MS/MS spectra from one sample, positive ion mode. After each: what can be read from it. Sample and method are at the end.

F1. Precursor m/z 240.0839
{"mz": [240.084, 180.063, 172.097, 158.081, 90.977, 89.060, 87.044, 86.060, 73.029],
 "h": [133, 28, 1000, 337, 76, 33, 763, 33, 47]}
Likely formula C9H15NO5 ([M+Na]+, ion C9H15NNaO5+). This ion alone may not settle the call. Confidence 0.77. tR 8.0 min.
Fragment ions: m/z 73.029 C3H5O2+ (loss of C6H10NNaO3); m/z 87.044 C4H7O2+ (loss of C5H8NNaO3); m/z 158.081 C7H12NO3+ (loss of C2H3NaO2); m/z 172.097 C8H14NO3+ (loss of CHNaO2); m/z 240.084 precursor

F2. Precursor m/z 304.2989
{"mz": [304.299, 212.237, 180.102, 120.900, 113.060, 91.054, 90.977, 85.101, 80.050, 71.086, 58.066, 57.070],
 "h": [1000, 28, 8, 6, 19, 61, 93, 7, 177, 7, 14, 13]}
[M]+ of C21H38N; a weak lead is Benzododecinium, CCCCCCCCCCCC[N+](C)(C)Cc1ccccc1 or something close to it. Confidence 0.52. tR 7.9 min.
Fragment ions: m/z 57.070 C4H9+; m/z 58.066 C3H8N+; m/z 71.086 C5H11+; m/z 80.050 C5H6N+; m/z 85.101 C6H13+; m/z 91.054 C7H7+; m/z 212.237 C14H30N+ (loss of C7H8); m/z 304.299 precursor
Candidates for C21H38N [M]+, with the chance of each: 52% Benzododecinium, CCCCCCCCCCCC[N+](C)(C)Cc1ccccc1; 10% Cetylpyridinium, CCCCCCCCCCCCCCCC[n+]1ccccc1; 38% other

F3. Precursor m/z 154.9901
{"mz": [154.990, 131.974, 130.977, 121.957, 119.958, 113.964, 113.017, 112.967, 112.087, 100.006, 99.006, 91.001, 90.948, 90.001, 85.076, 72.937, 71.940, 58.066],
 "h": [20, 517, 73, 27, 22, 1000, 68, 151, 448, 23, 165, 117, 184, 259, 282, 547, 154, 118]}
Likely iron adduct ion: FeC4H7N2O+. Confidence 0.95. tR 8.0 min.

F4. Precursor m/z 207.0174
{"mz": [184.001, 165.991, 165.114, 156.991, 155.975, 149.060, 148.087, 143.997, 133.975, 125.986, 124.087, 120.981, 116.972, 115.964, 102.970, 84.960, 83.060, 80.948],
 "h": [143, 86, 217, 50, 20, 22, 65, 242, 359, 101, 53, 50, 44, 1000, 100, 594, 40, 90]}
Likely inorganic or metal-containing ion. Confidence 0.80. tR 8.2 min.

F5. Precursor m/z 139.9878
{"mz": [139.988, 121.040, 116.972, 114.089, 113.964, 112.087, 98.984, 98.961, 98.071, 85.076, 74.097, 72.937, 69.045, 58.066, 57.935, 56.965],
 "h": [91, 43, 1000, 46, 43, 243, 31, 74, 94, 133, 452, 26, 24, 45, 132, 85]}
Likely inorganic or metal-containing ion. A better scan would help confirm this. Confidence 0.78. tR 8.0 min.

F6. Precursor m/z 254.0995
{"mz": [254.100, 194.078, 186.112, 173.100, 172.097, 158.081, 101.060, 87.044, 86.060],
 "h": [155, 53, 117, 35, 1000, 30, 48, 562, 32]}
[M+Na]+ of C10H17NO5; best candidate, uncertain: 2-[acetyl(2-acetyloxyethyl)amino]ethyl acetate, CC(=O)OCCN(CCOC(C)=O)C(C)=O. Confidence 0.65. tR 8.0 min.
Fragment ions: m/z 87.044 C4H7O2+ (loss of C6H10NNaO3); m/z 101.060 C5H9O2+ (loss of C5H8NNaO3); m/z 172.097 C8H14NO3+ (loss of C2H3NaO2); m/z 186.112 C9H16NO3+ (loss of CHNaO2); m/z 194.078 C8H13NNaO3+ (loss of C2H4O2); m/z 254.100 precursor
Candidates for C10H17NO5 [M+Na]+, with the chance of each: 65% 2-[acetyl(2-acetyloxyethyl)amino]ethyl acetate, CC(=O)OCCN(CCOC(C)=O)C(C)=O; 35% other

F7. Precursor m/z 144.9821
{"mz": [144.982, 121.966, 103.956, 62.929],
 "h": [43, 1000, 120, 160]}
Likely inorganic or metal-containing ion. Confidence 0.80. tR 7.9 min.

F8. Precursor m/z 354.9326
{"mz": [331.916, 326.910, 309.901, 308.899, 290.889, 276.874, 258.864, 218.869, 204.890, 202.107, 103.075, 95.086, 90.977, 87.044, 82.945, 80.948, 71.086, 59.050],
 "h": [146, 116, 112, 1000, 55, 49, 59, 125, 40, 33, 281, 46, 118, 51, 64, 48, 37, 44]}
Likely inorganic or metal-containing ion. Confidence 0.80. tR 8.2 min.

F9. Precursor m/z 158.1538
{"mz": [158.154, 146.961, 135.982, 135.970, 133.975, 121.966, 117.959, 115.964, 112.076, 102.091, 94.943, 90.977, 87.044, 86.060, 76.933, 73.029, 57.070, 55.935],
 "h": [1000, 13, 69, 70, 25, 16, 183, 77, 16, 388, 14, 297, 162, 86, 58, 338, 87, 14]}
Tentative composition C9H20NO+. tR 8.2 min.

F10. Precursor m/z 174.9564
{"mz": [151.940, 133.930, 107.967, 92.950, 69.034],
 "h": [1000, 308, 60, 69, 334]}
Likely inorganic or metal-containing ion. A better scan would help confirm this. Confidence 0.64. tR 8.0 min.

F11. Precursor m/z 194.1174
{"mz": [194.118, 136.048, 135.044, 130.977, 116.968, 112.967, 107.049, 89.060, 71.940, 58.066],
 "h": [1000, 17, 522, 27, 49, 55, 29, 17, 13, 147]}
[M]+ of C11H16NO2; best candidate, uncertain: (4-carboxyphenyl)methyl-trimethylazanium, C[N+](C)(C)Cc1ccc(C(=O)O)cc1. Confidence 0.56. tR 8.0 min.
Fragment ions: m/z 58.066 C3H8N+ (loss of C8H8O2); m/z 107.049 C7H7O+ (loss of C4H9NO); m/z 135.044 C8H7O2+ (loss of C3H9N); m/z 194.118 precursor
Candidates for C11H16NO2 [M]+, with the chance of each: 56% (4-carboxyphenyl)methyl-trimethylazanium, C[N+](C)(C)Cc1ccc(C(=O)O)cc1; 6% (3-carboxyphenyl)methyl-trimethylazanium, C[N+](C)(C)Cc1cccc(C(=O)O)c1; 38% other

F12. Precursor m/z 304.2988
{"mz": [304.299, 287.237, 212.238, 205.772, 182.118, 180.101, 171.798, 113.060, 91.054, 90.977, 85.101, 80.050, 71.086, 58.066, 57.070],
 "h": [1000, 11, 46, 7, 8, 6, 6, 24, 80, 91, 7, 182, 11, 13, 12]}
[M]+ of C21H38N; a weak lead is Benzododecinium, CCCCCCCCCCCC[N+](C)(C)Cc1ccccc1 or something close to it. Confidence 0.51. tR 8.1 min.
Fragment ions: m/z 57.070 C4H9+; m/z 58.066 C3H8N+; m/z 71.086 C5H11+; m/z 80.050 C5H6N+; m/z 91.054 C7H7+; m/z 212.238 C14H30N+ (loss of C7H8); m/z 304.299 precursor
Candidates for C21H38N [M]+, with the chance of each: 51% Benzododecinium, CCCCCCCCCCCC[N+](C)(C)Cc1ccccc1; 10% Cetylpyridinium, CCCCCCCCCCCCCCCC[n+]1ccccc1; 39% other

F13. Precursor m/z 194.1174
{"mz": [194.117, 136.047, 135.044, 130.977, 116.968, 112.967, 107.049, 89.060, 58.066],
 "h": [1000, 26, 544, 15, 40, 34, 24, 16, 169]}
[M]+ of C11H16NO2; best candidate, uncertain: (4-carboxyphenyl)methyl-trimethylazanium, C[N+](C)(C)Cc1ccc(C(=O)O)cc1. Confidence 0.57. tR 8.2 min.
Fragment ions: m/z 58.066 C3H8N+ (loss of C8H8O2); m/z 107.049 C7H7O+ (loss of C4H9NO); m/z 135.044 C8H7O2+ (loss of C3H9N); m/z 194.117 precursor
Candidates for C11H16NO2 [M]+, with the chance of each: 57% (4-carboxyphenyl)methyl-trimethylazanium, C[N+](C)(C)Cc1ccc(C(=O)O)cc1; 6% (3-carboxyphenyl)methyl-trimethylazanium, C[N+](C)(C)Cc1cccc(C(=O)O)c1; 37% other

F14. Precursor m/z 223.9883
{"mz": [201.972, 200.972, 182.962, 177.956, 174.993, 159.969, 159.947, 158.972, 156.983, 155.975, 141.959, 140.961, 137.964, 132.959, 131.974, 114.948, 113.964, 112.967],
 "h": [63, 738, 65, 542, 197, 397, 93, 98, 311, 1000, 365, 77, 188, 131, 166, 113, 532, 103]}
Likely inorganic or metal-containing ion. Confidence 0.80. tR 8.0 min.

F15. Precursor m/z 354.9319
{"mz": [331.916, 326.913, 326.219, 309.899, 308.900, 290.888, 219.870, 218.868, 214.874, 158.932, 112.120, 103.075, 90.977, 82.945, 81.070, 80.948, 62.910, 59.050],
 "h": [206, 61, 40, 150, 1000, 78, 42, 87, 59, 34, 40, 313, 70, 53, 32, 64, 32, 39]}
Likely inorganic or metal-containing ion. Confidence 0.80. tR 7.9 min.

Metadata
Species: Mus musculus
Instrument: Q Exactive
Preparation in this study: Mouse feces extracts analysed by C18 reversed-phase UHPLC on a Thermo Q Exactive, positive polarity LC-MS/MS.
Material: feces
Medium: high-fat diet
Genotype: Fpr1 knockout
Data set: SEED - Fpr1
Keywords: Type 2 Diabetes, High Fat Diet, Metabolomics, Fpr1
